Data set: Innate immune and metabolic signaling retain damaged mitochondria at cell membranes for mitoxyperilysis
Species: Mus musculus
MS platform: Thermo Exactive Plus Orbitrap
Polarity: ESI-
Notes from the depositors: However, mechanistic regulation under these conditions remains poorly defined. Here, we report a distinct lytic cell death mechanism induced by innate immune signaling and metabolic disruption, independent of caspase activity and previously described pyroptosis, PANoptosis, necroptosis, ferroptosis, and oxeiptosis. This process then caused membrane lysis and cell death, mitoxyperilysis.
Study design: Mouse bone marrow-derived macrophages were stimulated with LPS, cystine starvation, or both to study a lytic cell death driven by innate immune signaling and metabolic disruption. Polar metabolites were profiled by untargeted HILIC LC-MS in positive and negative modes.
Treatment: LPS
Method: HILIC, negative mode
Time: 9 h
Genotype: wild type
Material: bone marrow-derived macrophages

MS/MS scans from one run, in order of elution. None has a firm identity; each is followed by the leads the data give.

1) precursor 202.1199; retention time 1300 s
{"ions": [[73.0404, 23, "C2H5N2O-"], [145.0984, 100, "C6H13N2O2- (loss of C2H3NO)"], [158.1301, 75, "C7H16N3O- (loss of CO2)"], [202.1200, 76, "precursor"]]}
Annotation: Likely GK dipeptide, NCCCCC(NC(=O)CN)C(=O)O or a close isomer (C8H17N3O3, [M-H]-). Class: Carboxylic acids and derivatives.
Structure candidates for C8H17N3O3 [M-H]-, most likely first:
  0.72 GK dipeptide, NCCCCC(NC(=O)CN)C(=O)O
  0.03 N(6)-glycyl-lysine, NCC(=O)NCCCCC(N)C(=O)O
  0.25 none of these

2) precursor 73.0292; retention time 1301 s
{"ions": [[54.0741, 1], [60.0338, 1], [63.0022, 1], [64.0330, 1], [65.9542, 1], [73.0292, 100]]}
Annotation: Ion formula C3H5O2-; adduct and structure open. May be an in-source fragment.

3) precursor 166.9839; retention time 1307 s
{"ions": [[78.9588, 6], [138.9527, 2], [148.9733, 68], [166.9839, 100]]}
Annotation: Reads as iron adduct ion (FeC3H11O2S-). This scan alone may not settle the call.

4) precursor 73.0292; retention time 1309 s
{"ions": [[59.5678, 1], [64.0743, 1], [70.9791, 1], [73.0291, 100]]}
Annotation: Ion formula C3H5O2-; adduct and structure open. May be an in-source fragment.

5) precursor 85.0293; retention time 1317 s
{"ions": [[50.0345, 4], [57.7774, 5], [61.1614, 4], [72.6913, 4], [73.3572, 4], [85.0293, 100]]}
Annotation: Best ion formula, uncertain: C4H5O2-. May be an in-source fragment.

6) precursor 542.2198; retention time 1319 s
{"ions": [[59.0134, 14, "C2H3O2-"], [60.0463, 2, "C2H6NO-"], [71.0135, 14, "C3H3O2-"], [74.0244, 13, "C2H4NO2-"], [89.0243, 8, "C3H5O3-"], [91.0876, 1, "C3H11N2O-"], [96.9946, 2], [101.0245, 17, "C4H5O3-"], [106.9970, 2], [108.0950, 2], [109.8934, 2], [113.0245, 10, "C5H5O3-"], [117.1402, 2, "C6H17N2-"], [119.0350, 8, "C4H7O4-"], [134.9189, 2], [143.0007, 2], [169.0664, 2, "C12H9O-"], [179.2215, 2], [200.1042, 12, "C8H14N3O3-"], [218.1149, 10, "C8H16N3O4-"], [221.0666, 8, "C8H13O7-"], [336.1772, 3, "C13H26N3O7-"], [362.1567, 9, "C14H24N3O8-"], [380.1679, 26, "C14H26N3O9-"], [482.4166, 3], [524.2101, 10, "C20H34N3O13- (loss of H2O)"], [542.2201, 100, "precursor"]]}
Annotation: Ion C20H36N3O14-, likely [M-H]- of C20H37N3O14; structure open.

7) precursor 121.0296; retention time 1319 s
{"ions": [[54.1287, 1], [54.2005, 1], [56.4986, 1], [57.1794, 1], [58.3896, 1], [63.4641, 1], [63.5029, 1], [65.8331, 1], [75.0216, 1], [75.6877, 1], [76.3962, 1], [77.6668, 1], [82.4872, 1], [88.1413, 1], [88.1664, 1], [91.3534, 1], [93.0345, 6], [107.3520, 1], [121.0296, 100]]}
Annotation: Ion formula C7H5O2-; adduct and structure open. This scan alone may not settle the call.

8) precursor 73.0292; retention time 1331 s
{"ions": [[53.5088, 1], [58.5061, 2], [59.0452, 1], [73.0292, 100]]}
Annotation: Ion formula C3H5O2-; adduct and structure open. May be an in-source fragment.
